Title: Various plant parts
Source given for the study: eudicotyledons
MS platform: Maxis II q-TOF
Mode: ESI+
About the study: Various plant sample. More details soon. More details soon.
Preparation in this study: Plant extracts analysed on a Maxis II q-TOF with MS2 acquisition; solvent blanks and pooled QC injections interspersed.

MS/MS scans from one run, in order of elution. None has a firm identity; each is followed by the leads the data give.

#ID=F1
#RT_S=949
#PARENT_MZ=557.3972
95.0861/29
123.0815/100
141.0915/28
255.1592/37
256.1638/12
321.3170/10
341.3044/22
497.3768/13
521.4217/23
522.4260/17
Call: Mass differences fit HCl to 521.4217, C2H4O2 to 497.3768. Low-mass fragments fit 123.0815 C8H11O+, 95.0861 C7H11+.

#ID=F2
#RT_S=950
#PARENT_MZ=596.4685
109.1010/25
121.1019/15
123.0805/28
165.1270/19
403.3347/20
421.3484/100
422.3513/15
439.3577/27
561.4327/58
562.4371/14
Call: Mass differences fit H2O + NH3 to 561.4327. Low-mass fragments fit 109.1010 C8H13+.

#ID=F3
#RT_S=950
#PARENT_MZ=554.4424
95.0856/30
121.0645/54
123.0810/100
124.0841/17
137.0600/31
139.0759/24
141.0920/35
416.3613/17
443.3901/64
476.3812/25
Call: Fragments: 443.3901 C30H51O2+, 141.0920 C8H13O2+, 137.0600 C8H9O2+, 123.0810 C8H11O+, 121.0645 C8H9O+, 95.0856 C7H11+. Tentative composition C32H60NO6+.

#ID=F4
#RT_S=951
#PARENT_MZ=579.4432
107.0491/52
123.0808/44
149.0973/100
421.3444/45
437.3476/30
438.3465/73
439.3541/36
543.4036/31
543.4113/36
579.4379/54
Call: Low-mass fragments fit 149.0973 C10H13O+.

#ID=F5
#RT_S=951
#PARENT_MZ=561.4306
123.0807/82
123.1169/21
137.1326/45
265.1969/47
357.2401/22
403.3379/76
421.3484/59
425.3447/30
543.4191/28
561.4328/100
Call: Mass differences fit H2O to 543.4191. Low-mass fragments fit 137.1326 C10H17+.

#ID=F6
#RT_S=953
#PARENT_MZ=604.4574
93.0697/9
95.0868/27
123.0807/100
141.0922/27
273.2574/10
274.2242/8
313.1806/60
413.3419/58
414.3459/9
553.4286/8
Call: Assigned ions: 313.1806 C20H25O3+, 123.0807 C8H11O+. Tentative composition C36H62NO6+.

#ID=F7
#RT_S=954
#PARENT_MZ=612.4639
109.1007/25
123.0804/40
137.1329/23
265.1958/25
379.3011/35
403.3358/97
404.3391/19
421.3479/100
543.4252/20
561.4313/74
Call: Likely formula C38H58O5 ([M+NH4]+, ion C38H62NO5+).

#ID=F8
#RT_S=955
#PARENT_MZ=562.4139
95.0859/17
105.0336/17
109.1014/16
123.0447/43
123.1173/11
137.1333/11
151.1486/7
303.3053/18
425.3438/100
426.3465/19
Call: Low-mass fragments fit 137.1333 C10H17+, 109.1014 C8H13+, 95.0859 C7H11+. Candidate ion formulas, none certain: C33H56NO6+ (91% of fragment height).

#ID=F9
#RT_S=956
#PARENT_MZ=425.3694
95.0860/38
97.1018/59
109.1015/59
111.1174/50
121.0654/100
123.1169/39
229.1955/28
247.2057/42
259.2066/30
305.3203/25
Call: Low-mass fragments fit 111.1174 C8H15+, 109.1015 C8H13+, 97.1018 C7H13+.

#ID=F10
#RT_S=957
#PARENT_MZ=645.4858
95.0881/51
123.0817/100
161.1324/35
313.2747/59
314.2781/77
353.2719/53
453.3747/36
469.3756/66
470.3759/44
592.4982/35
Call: Tentative composition C38H65N2O6+.

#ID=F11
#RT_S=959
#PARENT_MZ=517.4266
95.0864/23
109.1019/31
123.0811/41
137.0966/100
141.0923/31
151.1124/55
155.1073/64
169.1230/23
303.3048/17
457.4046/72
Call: Mass differences fit C2H4O2 to 457.4046. Tentative composition C33H57O4+.

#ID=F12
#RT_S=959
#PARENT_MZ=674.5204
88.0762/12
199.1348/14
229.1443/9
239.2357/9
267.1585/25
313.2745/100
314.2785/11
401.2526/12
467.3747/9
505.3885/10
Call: Likely formula C37H68O9 ([M+NH4]+, ion C37H72NO9+).

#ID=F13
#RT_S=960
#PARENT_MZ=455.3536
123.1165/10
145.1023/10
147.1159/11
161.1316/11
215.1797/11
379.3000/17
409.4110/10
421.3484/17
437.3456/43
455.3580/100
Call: Mass differences fit H2O to 437.3456. Candidate ion formulas, none certain: C30H47O3+ (59% of fragment height). Assuming C30H47O3+: peaks explained: 437.3456 C30H45O2+, 379.3000 C27H39O+, 215.1797 C16H23+.

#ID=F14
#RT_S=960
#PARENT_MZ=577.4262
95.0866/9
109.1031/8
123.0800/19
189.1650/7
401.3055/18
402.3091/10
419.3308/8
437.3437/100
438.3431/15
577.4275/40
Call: Tentative composition C38H57O4+.

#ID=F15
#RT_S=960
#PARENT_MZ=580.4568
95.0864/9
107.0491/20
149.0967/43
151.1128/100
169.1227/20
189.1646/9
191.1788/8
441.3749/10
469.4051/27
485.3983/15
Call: Low-mass fragments fit 151.1128 C10H15O+, 95.0864 C7H11+.

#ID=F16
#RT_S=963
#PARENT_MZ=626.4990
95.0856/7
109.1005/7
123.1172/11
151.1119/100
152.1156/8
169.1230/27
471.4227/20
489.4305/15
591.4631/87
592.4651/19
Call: Mass differences fit H2O + NH3 to 591.4631. Main product ions: 591.4631 C36H63O6+, 489.4305 C32H57O3+, 169.1230 C10H17O2+, 151.1119 C10H15O+. Likely formula C36H64O7 ([M+NH4]+, ion C36H68NO7+).

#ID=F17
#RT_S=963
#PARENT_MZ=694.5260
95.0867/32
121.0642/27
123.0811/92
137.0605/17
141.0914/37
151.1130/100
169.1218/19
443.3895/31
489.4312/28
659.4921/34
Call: Mass differences fit H2O + NH3 to 659.4921. Low-mass fragments fit 151.1130 C10H15O+, 95.0867 C7H11+.

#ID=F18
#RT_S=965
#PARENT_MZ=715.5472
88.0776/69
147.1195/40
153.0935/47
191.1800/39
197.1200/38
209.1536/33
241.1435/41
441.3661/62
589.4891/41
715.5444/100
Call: Tentative composition C39H75N2O9+. Another ion of the same compound would help confirm this.

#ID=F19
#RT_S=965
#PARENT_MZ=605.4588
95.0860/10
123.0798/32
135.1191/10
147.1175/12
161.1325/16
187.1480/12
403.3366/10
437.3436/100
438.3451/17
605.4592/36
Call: Tentative composition C40H61O4+.

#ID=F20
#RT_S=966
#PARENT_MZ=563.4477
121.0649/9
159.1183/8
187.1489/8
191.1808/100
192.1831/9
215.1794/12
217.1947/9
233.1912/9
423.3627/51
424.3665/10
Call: No confident match or formula.

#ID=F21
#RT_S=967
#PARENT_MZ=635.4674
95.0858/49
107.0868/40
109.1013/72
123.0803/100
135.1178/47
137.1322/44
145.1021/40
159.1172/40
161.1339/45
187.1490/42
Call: Low-mass fragments fit 109.1013 C8H13+, 107.0868 C8H11+, 95.0858 C7H11+.

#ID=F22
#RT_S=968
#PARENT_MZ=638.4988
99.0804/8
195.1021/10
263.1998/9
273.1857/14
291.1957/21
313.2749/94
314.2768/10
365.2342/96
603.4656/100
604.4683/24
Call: Mass differences fit H2O + NH3 to 603.4656. Peaks explained: 603.4656 C37H63O6+, 365.2342 C21H33O5+. Tentative composition C37H68NO7+.

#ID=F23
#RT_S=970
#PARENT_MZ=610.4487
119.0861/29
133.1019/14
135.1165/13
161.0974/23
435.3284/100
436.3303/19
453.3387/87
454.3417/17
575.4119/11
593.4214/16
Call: Mass differences fit NH3 to 593.4214, H2O + NH3 to 575.4119. Tentative composition C36H61NNaO5+. Another ion of the same compound would help confirm this.

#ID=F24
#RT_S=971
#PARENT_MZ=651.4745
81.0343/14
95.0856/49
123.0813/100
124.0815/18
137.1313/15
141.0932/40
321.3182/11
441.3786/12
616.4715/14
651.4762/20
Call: Tentative composition C40H63N2O5+. Another ion of the same compound would help confirm this.

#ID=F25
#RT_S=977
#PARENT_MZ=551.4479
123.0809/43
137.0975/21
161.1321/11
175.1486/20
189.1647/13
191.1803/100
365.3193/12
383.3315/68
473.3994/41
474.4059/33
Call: Mass differences fit C6H6 to 473.3994. Candidate ion formulas, none certain: C37H59O3+ (90% of fragment height). Assuming C37H59O3+: assigned ions: 383.3315 C27H43O+, 191.1803 C14H23+.

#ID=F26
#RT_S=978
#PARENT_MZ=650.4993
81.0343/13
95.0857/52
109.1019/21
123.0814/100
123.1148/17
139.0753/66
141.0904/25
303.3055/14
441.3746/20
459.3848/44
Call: Fragments: 459.3848 C30H51O3+, 441.3746 C30H49O2+, 139.0753 C8H11O2+, 123.0814 C8H11O+, 109.1019 C8H13+, 95.0857 C7H11+. Likely formula C38H64O7 ([M+NH4]+, ion C38H68NO7+).

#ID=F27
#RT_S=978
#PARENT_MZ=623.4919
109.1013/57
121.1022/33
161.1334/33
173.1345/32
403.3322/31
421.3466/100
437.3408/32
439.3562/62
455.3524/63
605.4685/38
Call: Low-mass fragments fit 109.1013 C8H13+.

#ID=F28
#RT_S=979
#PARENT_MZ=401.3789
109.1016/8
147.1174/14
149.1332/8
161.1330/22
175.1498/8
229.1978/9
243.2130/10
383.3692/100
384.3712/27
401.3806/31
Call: Mass differences fit H2O to 383.3692. Likely formula C28H48O ([M+H]+, ion C28H49O+).
Ranked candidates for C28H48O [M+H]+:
CC(C)CCCC(C)C1(C)CCC2C3CC=C4CC(O)CCC4(C)C3CCC21C: 0.06
Campesterol, CC(C)C(C)CCC(C)C1CCC2C3CC=C4CC(O)CCC4(C)C3CCC12C: 0.06
none of these: 0.88

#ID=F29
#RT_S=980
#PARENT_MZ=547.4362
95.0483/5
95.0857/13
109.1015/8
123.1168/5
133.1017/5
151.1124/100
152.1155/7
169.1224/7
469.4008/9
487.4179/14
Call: Mass differences fit C2H4O2 to 487.4179. Likely formula C34H58O5 ([M+H]+, ion C34H59O5+).

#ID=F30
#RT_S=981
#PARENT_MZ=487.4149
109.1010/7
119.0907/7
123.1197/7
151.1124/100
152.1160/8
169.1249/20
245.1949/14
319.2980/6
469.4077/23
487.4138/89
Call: Low-mass fragments fit 109.1010 C8H13+. Candidate ion formulas, none certain: C32H55O3+ (47% of fragment height). Top candidate: [M+H]+ of C32H54O3.
